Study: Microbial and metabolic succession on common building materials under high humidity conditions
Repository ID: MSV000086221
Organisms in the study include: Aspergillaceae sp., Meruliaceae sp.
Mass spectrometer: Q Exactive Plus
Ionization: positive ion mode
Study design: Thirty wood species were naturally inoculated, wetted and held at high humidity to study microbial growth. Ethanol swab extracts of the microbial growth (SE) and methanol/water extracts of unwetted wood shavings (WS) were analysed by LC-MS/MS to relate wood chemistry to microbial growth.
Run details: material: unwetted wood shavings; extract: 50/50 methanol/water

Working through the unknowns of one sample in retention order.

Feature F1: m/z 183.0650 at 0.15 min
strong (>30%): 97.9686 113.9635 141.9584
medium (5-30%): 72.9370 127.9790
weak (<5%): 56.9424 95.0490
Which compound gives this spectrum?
Tentative composition C9H11O4+. This spectrum alone may not be enough to confirm it. Much of the strong signal is not assigned to this ion.

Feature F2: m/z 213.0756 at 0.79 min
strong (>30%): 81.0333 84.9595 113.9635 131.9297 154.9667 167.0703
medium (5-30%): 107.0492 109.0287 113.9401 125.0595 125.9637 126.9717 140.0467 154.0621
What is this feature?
Tentative composition C10H13O5+. This spectrum alone may not be enough to confirm it. Much of the strong signal is not assigned to this ion.

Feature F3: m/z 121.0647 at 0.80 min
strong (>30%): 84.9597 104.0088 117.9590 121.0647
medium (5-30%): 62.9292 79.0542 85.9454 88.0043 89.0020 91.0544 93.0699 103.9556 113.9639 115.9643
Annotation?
Tentative composition C8H9O+. May be an in-source fragment. Much of the strong signal is not assigned to this ion.

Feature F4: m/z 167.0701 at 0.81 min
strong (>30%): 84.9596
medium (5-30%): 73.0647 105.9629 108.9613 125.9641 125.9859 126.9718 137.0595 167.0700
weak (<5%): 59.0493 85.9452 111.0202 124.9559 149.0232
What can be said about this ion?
Ion C9H11O3+, likely [M+H]+ of C9H10O3; structure open. Much of the strong signal is not assigned to this ion.

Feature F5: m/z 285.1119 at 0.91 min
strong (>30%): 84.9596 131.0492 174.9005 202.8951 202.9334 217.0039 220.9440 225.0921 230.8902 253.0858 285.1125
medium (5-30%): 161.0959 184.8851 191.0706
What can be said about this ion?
The ion is C17H17O4+. Much of the strong signal is not assigned to this ion.

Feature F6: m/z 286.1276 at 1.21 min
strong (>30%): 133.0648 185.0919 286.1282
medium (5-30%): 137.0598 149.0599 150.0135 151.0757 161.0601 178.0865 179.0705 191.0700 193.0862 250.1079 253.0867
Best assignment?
Fragments with one fitting formula: 151.0757 C9H11O2+. Formula: undetermined. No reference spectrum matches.

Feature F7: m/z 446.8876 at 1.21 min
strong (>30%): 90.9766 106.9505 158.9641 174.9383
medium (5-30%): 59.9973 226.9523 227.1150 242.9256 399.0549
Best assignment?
Reads as inorganic or metal-containing ion. (p = 0.80)

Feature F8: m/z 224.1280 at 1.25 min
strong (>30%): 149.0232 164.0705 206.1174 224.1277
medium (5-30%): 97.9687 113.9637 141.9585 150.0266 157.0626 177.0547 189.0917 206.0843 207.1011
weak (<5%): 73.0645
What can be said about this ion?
Tentative composition C12H18NO3+.

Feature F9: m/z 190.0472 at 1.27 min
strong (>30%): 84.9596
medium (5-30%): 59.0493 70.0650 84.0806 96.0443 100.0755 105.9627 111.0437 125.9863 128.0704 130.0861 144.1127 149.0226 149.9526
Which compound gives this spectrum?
The ion is C8H9NNaO3+. Another ion of the same compound would help confirm this. Much of the strong signal is not assigned to this ion.

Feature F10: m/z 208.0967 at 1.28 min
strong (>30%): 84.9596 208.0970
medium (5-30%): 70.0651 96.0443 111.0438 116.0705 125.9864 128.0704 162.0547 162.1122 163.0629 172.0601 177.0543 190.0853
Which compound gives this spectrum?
The ion is C11H14NO3+. (p = 1.00).
Structure candidates, most likely first: Etilevodopa, CCOC(=O)C(N)Cc1ccc(O)c(O)c1 as [M+H-H2O]+, p=0.16; Hydrastinine, CN1CCc2cc3c(cc2C1O)OCO3 as [M+H]+, p=0.07; other, p=0.77
Annotated peaks: 70.0651: C4H8N+; 96.0443: C5H6NO+; 111.0438: C6H7O2+; 116.0705: C5H10NO2+; 128.0704: C6H10NO2+; 162.0547: C9H8NO2+; 163.0629: C9H9NO2+•; 177.0543: C10H9O3+; 190.0853: C11H12NO2+; 208.0970: precursor

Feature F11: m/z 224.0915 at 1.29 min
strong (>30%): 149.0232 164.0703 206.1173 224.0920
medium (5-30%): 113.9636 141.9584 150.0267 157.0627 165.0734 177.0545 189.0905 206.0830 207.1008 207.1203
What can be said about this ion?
Ion C11H14NO4+, likely [M+H]+ of C11H13NO4; structure open. (p = 0.84).
Structure candidates for C11H13NO4 [M+H]+, most likely first: O=C(O)CC1NCCc2cc(O)c(O)cc21 (in silico), p=0.08; CC1(C(=O)O)NCCc2cc(O)c(O)cc21, p=0.04; other, p=0.88
Annotated peaks: 149.0232: C8H5O3+; 164.0703: C9H10NO2+; 177.0545: C10H9O3+; 224.0920: precursor

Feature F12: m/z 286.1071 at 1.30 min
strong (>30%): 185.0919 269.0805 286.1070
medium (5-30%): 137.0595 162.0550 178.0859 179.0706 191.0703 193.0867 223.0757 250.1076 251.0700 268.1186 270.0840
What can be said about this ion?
[M+H]+ of C16H15NO4; a weak lead is Oc1cc2c(cc1O)C1Cc3cc(O)c(O)cc3C(C2)N1 or something close to it. (p = 0.51).
Structure candidates for C16H15NO4 [M+H]+, most likely first: Oc1cc2c(cc1O)C1Cc3cc(O)c(O)cc3C(C2)N1, p=0.28; other, p=0.72
Annotated peaks: 137.0595: C8H9O2+; 162.0550: C9H8NO2+; 178.0859: C10H12NO2+; 179.0706: C10H11O3+; 191.0703: C11H11O3+; 223.0757: C15H11O2+; 251.0700: C16H11O3+; 269.0805: C16H13O4+; 286.1070: precursor

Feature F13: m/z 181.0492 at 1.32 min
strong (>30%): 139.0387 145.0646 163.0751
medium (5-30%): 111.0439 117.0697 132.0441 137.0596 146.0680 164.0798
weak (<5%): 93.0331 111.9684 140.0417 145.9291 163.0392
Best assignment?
Ion C9H9O4+, likely [M+H]+ of C9H8O4; structure open.

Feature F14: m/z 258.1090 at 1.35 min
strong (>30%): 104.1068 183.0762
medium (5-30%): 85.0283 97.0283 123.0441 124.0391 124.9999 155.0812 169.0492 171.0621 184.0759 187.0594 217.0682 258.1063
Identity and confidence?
Tentative composition C8H21NO6P+. This scan alone may not settle the call. (p = 0.71).
Annotated peaks: 85.0283: C4H5O2+; 97.0283: C5H5O2+; 104.1068: C5H14NO+; 123.0441: C7H7O2+; 124.0391: C6H6NO2+; 124.9999: C2H6O4P+

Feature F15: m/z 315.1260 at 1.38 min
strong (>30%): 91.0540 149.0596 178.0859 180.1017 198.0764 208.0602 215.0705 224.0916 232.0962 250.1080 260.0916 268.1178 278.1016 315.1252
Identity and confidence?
Ion C14H20NO7+, likely [M+H]+ of C14H19NO7; structure open. The selected precursor is its M+1 isotope peak. (p = 0.82)

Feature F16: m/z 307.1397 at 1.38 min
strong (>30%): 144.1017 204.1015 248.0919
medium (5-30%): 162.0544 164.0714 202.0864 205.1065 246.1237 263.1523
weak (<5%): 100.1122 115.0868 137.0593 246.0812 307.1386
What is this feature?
Tentative formulas, best first: C14H19N4O4+ (score 0.81, explains 80%). Top candidate: [M+H]+ of C14H18N4O4. Under C14H19N4O4+: fragment formulas: 248.0919 C13H14NO4+, 246.1237 C13H16N3O2+, 204.1015 C12H14NO2+, 202.0864 C12H12NO2+, 164.0714 C9H10NO2+, 162.0544 C9H8NO2+, 144.1017 C7H14NO2+, 137.0593 C8H9O2+, 115.0868 C5H11N2O+, 100.1122 C6H14N+. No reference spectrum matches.

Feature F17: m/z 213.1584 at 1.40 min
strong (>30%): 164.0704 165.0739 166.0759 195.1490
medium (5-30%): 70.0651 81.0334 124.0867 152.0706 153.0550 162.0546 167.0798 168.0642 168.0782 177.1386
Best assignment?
Fragments with one fitting formula: 81.0334 C5H5O+, 70.0651 C4H8N+. Formula: undetermined. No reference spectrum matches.

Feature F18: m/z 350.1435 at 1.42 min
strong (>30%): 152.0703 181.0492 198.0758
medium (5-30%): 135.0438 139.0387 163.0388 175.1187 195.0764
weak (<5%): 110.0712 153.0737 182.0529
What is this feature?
Fragments with one fitting formula: 152.0703 C8H10NO2+, 139.0387 C7H7O3+. Formula: undetermined. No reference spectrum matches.

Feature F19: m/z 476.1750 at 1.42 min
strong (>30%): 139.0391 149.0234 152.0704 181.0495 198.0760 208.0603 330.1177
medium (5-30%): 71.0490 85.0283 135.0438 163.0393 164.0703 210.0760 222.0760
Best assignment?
Losses from the precursor: C6H10O4 to 330.1177, C12H20O10 to 152.0704. Tentative formulas, best first: C20H30NO12+ (score 0.86, explains 92%). Top candidate: [M+NH4]+ of C20H26O12. Under C20H30NO12+: assigned ions: 330.1177 C14H20NO8+, 222.0760 C11H12NO4+, 210.0760 C10H12NO4+, 208.0603 C10H10NO4+, 198.0760 C9H12NO4+, 181.0495 C9H9O4+, 164.0703 C9H10NO2+, 163.0393 C9H7O3+, 152.0704 C8H10NO2+, 149.0234 C8H5O3+, 139.0391 C7H7O3+, 135.0438 C8H7O2+, 85.0283 C4H5O2+, 71.0490 C4H7O+. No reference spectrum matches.

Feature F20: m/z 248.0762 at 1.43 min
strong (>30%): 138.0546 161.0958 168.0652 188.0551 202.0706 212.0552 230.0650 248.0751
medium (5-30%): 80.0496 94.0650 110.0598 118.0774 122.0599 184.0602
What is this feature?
Tentative composition C9H14NO7+. (p = 0.79).
Annotated peaks: 80.0496: C5H6N+; 94.0650: C6H8N+; 110.0598: C6H8NO+; 122.0599: C7H8NO+; 138.0546: C7H8NO2+; 168.0652: C8H10NO3+; 184.0602: C8H10NO4+; 188.0551: C7H10NO5+; 202.0706: C8H12NO5+; 212.0552: C9H10NO5+; 230.0650: C9H12NO6+; 248.0751: precursor

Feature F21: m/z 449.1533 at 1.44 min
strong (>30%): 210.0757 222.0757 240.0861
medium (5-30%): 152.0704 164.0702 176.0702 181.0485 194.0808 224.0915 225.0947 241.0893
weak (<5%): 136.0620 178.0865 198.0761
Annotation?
Fragments with one fitting formula: 152.0704 C8H10NO2+. Formula: undetermined. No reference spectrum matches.

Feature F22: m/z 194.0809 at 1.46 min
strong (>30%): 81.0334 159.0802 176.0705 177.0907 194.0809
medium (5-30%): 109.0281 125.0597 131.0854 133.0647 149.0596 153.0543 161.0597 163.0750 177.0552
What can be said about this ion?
Tentative composition C10H12NO3+. (p = 0.79).
Annotated peaks: 81.0334: C5H5O+; 109.0281: C6H5O2+; 125.0597: C7H9O2+; 133.0647: C9H9O+; 149.0596: C9H9O2+; 153.0543: C8H9O3+; 176.0705: C10H10NO2+; 177.0552: C10H9O3+; 194.0809: precursor

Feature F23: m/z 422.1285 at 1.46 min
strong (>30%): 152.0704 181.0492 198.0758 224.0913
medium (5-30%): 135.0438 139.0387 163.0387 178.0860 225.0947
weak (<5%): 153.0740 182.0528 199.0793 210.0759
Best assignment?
Fragments with one fitting formula: 152.0704 C8H10NO2+, 139.0387 C7H7O3+. Formula: undetermined. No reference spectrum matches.

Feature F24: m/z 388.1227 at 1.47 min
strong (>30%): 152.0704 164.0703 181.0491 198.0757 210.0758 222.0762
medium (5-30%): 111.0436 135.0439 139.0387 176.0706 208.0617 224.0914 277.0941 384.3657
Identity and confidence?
Tentative formulas, best first: C16H22NO10+ (score 0.79, explains 91%). Top candidate: [M+NH4]+ of C16H18O10. Under C16H22NO10+: fragments: 224.0914 C11H14NO4+, 222.0762 C11H12NO4+, 210.0758 C10H12NO4+, 198.0757 C9H12NO4+, 181.0491 C9H9O4+, 176.0706 C10H10NO2+, 164.0703 C9H10NO2+, 152.0704 C8H10NO2+, 139.0387 C7H7O3+, 135.0439 C8H7O2+, 111.0436 C6H7O2+. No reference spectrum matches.

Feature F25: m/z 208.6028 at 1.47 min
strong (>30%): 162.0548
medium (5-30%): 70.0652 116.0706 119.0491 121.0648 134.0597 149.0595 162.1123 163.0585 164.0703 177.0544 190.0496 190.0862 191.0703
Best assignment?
Formula: undetermined. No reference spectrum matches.

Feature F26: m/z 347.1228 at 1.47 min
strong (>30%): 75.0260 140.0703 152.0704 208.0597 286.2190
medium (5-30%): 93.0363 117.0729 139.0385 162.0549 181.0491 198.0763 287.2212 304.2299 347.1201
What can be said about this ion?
Fragments with one fitting formula: 152.0704 C8H10NO2+, 140.0703 C7H10NO2+. Formula: undetermined. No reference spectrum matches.

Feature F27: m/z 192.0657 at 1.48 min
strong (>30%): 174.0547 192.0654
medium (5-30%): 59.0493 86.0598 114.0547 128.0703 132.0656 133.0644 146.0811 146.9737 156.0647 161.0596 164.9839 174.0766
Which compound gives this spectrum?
Ion C10H10NO3+, likely [M+H]+ of C10H9NO3; structure open.

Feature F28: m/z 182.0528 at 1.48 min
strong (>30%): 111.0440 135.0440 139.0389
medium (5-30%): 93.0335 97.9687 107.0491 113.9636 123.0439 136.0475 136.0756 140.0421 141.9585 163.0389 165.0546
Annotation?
Tentative composition C9H9O4+. The selected precursor is its M+1 isotope peak. (p = 0.73)

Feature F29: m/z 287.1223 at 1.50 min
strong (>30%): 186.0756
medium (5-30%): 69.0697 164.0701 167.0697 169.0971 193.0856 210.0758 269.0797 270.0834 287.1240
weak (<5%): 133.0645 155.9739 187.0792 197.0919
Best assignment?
Tentative composition C12H19N2O6+. This scan alone may not settle the call. (p = 0.76).
Structure candidates, most likely first: O=C(O)C1CCN1CCC(C(=O)O)N1CCC1C(=O)O as [M+H]+ (in silico), p=0.07; Deoxymugineic acid (DMA), O=C(O)C(O)CCNC(CCN1CCC1C(=O)O)C(=O)O as [M+H-H2O]+, p=0.07; other, p=0.86
Annotated peaks: 69.0697: C5H9+; 133.0645: C9H9O+; 164.0701: C9H10NO2+; 167.0697: C9H11O3+; 169.0971: C8H13N2O2+; 186.0756: C8H12NO4+; 193.0856: C11H13O3+; 210.0758: C10H12NO4+; 287.1240: precursor
